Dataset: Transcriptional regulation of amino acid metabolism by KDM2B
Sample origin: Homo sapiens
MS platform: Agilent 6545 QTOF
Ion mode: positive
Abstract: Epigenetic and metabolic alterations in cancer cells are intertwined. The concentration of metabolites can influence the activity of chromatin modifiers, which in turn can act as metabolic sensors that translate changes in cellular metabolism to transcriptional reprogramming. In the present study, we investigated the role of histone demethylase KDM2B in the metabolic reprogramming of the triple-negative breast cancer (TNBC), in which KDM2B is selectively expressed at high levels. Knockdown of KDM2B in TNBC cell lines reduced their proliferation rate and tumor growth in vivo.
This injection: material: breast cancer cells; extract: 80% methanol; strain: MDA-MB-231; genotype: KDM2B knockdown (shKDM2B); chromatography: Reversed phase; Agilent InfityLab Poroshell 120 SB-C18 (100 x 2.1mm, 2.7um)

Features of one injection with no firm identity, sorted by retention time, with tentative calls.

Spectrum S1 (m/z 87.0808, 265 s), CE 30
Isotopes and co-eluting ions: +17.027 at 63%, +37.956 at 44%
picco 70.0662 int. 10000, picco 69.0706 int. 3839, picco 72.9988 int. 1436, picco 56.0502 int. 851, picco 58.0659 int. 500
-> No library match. No confident formula. Mass differences fit H2O to 69.0706. Fragments with one fitting formula: 69.0706 C5H9+, 56.0502 C3H6N+.

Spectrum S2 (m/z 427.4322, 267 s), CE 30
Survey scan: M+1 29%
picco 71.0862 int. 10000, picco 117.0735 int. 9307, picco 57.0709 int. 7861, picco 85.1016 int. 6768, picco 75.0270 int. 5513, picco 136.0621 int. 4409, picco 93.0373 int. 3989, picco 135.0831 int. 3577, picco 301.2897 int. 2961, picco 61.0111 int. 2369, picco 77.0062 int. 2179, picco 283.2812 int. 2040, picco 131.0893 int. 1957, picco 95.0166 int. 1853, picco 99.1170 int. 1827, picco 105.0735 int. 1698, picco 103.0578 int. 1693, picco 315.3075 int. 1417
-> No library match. No confident formula. Fragments with one fitting formula: 136.0621 C5H6N5+, 99.1170 C7H15+, 85.1016 C6H13+, 71.0862 C5H11+.

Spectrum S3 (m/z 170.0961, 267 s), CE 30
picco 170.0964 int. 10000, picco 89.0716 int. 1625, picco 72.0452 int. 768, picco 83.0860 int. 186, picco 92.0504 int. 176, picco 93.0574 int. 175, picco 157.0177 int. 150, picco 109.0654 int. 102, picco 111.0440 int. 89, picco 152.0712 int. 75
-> Composition C12H12N+; not identified further.

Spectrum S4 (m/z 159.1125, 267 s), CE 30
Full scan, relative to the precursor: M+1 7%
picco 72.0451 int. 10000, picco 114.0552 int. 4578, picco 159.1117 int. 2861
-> Tentatively N,N-dimethylmorpholine-4-carboxamide, CN(C)C(=O)N1CCOCC1 or a related isomer (C7H14N2O2, [M+H]+).
Structure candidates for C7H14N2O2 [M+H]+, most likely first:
0.40 N,N-dimethylmorpholine-4-carboxamide, CN(C)C(=O)N1CCOCC1
0.60 something else
Peak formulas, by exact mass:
159.1117: C7H15N2O2+ (precursor)
114.0552: C5H8NO2+ (C2H7N lost)
72.0451: C3H6NO+ (C4H9NO lost)

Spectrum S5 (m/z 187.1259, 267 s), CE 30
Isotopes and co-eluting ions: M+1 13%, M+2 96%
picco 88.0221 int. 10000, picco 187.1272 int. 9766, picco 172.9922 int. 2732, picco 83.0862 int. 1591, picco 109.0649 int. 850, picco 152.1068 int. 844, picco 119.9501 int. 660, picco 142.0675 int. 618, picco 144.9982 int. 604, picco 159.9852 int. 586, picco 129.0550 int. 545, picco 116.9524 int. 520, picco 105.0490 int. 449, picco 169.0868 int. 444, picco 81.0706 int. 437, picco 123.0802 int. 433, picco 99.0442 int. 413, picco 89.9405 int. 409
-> Likely formula C9H18N2S ([M+H]+, ion C9H19N2S+).
Structure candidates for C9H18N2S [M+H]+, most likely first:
0.45 3-cyclohexyl-1,1-dimethylthiourea, CN(C)C(=S)NC1CCCCC1
0.55 something else
Peak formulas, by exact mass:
187.1272: C9H19N2S+ (precursor)
105.0490: C3H9N2S+ (C6H10 lost)
88.0221: C3H6NS+ (C6H13N lost)
83.0862: C6H11+
81.0706: C6H9+

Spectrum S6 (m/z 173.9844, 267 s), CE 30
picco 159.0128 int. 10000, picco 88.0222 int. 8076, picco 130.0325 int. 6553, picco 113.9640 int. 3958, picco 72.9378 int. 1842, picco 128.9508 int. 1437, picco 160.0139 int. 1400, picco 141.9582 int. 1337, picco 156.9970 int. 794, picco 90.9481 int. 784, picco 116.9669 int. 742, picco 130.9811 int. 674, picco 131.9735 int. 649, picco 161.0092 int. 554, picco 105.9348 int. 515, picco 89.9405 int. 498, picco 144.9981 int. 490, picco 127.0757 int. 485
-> Likely inorganic or metal-containing ion.

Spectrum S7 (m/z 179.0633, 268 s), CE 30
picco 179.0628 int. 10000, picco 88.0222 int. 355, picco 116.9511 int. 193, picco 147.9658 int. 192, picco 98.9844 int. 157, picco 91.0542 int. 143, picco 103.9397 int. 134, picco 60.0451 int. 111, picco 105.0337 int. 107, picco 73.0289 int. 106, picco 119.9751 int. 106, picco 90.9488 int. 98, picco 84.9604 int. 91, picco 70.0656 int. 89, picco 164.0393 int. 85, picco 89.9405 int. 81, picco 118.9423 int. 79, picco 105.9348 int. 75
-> Likely inorganic or metal-containing ion. A better scan would help confirm this.

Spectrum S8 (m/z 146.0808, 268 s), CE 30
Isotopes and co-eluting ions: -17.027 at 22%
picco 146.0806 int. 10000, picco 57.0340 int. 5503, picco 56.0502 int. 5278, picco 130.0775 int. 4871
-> Likely formula C6H11NO3 ([M+H]+, ion C6H12NO3+).
Structure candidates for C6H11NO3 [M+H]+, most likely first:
0.08 2-hydroxy-N-(3-hydroxyprop-2-enyl)propanamide, CC(O)C(=O)NCC=CO
0.05 2-(ethylideneamino)-3-hydroxybutanoic acid, CC=NC(C(=O)O)C(C)O
0.87 something else
Peak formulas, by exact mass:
146.0806: C6H12NO3+ (precursor)
57.0340: C3H5O+ (C3H7NO2 lost)
56.0502: C3H6N+ (C3H6O3 lost)
